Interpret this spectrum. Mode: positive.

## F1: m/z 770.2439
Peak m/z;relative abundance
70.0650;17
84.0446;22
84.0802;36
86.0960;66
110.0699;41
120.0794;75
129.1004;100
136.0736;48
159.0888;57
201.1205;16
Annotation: By mass alone: 86.0960 C5H12N+, 84.0802 C5H10N+, 84.0446 C4H6NO+, 70.0650 C4H8N+. It comes off at 304 s.

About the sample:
Species: Rattus sp.
Mass spectrometer: maXis
Preparation in this study: C18 reversed-phase UHPLC with Bruker maXis Impact, positive polarity LC-MS/MS.
Material: pelvic floor muscle
Extract: dilution 1X
Title: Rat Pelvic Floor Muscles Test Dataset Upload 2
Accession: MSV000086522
